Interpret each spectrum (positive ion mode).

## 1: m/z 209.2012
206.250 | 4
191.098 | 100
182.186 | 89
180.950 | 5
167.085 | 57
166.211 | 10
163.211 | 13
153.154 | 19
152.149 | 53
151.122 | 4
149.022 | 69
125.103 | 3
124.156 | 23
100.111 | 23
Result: Ion formula C13H25N2+; adduct and structure open. This scan alone may not settle the call. Elutes at 22.6 min.

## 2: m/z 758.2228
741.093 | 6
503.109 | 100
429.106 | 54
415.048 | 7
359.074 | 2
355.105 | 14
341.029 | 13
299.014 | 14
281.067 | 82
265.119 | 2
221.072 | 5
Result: Reads as siloxane background ion. This scan alone may not settle the call. (p = 0.93). Elutes at 22.6 min.

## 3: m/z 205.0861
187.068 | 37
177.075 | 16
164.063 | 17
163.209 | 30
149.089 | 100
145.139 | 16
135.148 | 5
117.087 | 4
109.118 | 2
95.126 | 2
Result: Ion formula C12H13O3+; adduct and structure open. This scan alone may not settle the call. Much of the strong signal is not assigned to this ion. Elutes at 22.7 min.

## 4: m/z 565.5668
565.567 | 4 (C36H73N2O2+ precursor)
327.338 | 45 (C20H43N2O+)
310.311 | 100 (C20H40NO+)
309.328 | 27 (C20H41N2+)
299.307 | 46 (C18H39N2O+)
282.280 | 100 (C18H36NO+)
281.296 | 28 (C18H37N2+)
Result: [M+H]+ of C36H72N2O2; probably N-[2-(hexadecanoylamino)ethyl]octadecanamide, CCCCCCCCCCCCCCCCCC(=O)NCCNC(=O)CCCCCCCCCCCCCCC or a near isomer. Likely class: Fatty Acyls. (p = 0.73). Elutes at 22.7 min.
Candidates for C36H72N2O2 [M+H]+, with the chance of each: N-[2-(hexadecanoylamino)ethyl]octadecanamide, CCCCCCCCCCCCCCCCCC(=O)NCCNC(=O)CCCCCCCCCCCCCCC 0.73 | something else 0.27

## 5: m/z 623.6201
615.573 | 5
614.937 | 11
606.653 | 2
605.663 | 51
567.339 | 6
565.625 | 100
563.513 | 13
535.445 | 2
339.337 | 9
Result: Reads as inorganic or metal-containing ion. This scan alone may not settle the call. (p = 0.78). Elutes at 22.7 min.

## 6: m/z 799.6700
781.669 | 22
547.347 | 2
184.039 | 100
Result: Ion formula C46H92N2O6P+; adduct and structure open. This scan alone may not settle the call. Elutes at 22.8 min.

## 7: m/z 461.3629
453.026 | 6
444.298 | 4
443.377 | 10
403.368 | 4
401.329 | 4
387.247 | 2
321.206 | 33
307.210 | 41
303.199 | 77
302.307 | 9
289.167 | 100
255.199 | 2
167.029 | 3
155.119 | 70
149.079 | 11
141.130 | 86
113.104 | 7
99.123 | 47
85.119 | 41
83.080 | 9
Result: Ion formula C29H49O4+; adduct and structure open. This scan alone may not settle the call. Much of the strong signal is not assigned to this ion. Elutes at 22.8 min.

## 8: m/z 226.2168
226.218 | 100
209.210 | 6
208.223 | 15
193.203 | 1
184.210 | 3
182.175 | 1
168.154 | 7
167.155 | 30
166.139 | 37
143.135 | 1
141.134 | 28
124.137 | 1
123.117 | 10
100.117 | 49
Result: Best ion formula, uncertain: C14H28NO+. This scan alone may not settle the call. Much of the strong signal is not assigned to this ion. Elutes at 22.9 min.

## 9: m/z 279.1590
218.844 | 2
149.024 | 100 (C8H5O3+ loss of C8H18O)
Result: Likely formula C16H22O4 ([M+H]+, ion C16H23O4+). Likely class: Benzene and substituted derivatives. (p = 0.77). Elutes at 22.9 min.
Candidates for C16H22O4 [M+H]+, with the chance of each: Dibutyl phthalate, CCCCOC(=O)c1ccccc1C(=O)OCCCC 0.27 | Octyl hydrogen phthalate, CCCCCCCCOC(=O)c1ccccc1C(=O)O 0.06 | Diisobutyl phthalate, CC(C)COC(=O)c1ccccc1C(=O)OCC(C)C 0.06 | something else 0.61

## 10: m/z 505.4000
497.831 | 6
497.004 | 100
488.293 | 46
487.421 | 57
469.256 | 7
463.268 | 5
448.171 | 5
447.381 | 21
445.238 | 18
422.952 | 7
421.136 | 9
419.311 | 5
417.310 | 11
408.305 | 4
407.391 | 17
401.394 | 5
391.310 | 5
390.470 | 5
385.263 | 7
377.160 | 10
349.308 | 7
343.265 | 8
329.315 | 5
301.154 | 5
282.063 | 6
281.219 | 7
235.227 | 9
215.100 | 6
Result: Best ion formula, uncertain: C30H53N2O4+. This scan alone may not settle the call. Elutes at 22.9 min.

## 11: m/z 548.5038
219.175 | 3
205.122 | 5 (C13H17O2+)
167.070 | 9 (C9H11O3+)
163.112 | 13 (C11H15O+)
149.060 | 71 (C9H9O2+)
121.064 | 3
107.049 | 100 (C7H7O+)
Result: [M+NH4]+ of C35H62O3; probably Irganox 1076, CCCCCCCCCCCCCCCCCCOC(=O)CCc1cc(C(C)(C)C)c(O)c(C(C)(C)C)c1 or a near isomer. Likely class: Fatty Acyls. (p = 0.81). Elutes at 23.2 min.
Candidates for C35H62O3 [M+NH4]+, with the chance of each: Irganox 1076, CCCCCCCCCCCCCCCCCCOC(=O)CCc1cc(C(C)(C)C)c(O)c(C(C)(C)C)c1 0.81 | something else 0.19

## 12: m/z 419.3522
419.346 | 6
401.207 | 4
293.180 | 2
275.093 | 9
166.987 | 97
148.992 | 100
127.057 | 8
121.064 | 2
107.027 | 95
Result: Best ion formula, uncertain: C27H47O3+. This scan alone may not settle the call. Much of the strong signal is not assigned to this ion. Elutes at 23.3 min.

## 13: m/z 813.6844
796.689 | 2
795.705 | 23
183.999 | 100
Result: Best ion formula, uncertain: C47H94N2O6P+. This scan alone may not settle the call. Elutes at 23.3 min.

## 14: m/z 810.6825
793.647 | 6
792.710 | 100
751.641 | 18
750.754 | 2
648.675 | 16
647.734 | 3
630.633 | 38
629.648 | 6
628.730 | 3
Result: Best ion formula, uncertain: C48H92NO8+. This scan alone may not settle the call. Much of the strong signal is not assigned to this ion. Elutes at 23.3 min.

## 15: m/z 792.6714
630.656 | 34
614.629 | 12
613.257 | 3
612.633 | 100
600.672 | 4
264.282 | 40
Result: Best ion formula, uncertain: C48H90NO7+. This scan alone may not settle the call. Elutes at 23.3 min.

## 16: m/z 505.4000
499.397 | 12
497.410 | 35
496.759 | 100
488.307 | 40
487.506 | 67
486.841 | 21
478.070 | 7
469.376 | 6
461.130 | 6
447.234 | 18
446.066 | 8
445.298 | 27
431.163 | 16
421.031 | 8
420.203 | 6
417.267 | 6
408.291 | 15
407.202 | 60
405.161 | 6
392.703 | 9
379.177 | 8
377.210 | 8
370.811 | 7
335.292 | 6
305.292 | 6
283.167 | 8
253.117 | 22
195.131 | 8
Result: Best ion formula, uncertain: C30H53N2O4+. This scan alone may not settle the call. Elutes at 23.4 min.

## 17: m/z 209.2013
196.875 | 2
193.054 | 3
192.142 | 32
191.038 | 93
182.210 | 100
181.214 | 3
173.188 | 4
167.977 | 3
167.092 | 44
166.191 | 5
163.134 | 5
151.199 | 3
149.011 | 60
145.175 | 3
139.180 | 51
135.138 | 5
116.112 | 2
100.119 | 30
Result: Ion formula C13H25N2+; adduct and structure open. This scan alone may not settle the call. Elutes at 23.4 min.

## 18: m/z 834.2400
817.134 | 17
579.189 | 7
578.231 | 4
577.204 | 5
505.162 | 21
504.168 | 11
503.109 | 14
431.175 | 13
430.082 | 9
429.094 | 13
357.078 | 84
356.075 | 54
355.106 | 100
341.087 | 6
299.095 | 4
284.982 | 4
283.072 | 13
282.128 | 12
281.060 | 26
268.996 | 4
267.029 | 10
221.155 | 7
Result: Reads as siloxane background ion. This scan alone may not settle the call. (p = 0.93). Elutes at 23.5 min.

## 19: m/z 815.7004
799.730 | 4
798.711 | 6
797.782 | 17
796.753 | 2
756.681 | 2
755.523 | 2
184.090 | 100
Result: A weak lead: SM 42:1;O2, C47H95N2O6P, [M+H]+. This scan alone may not settle the call. (p = 0.67). Elutes at 23.5 min.

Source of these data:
Mass spectrometer: LTQ Velos ETD
Study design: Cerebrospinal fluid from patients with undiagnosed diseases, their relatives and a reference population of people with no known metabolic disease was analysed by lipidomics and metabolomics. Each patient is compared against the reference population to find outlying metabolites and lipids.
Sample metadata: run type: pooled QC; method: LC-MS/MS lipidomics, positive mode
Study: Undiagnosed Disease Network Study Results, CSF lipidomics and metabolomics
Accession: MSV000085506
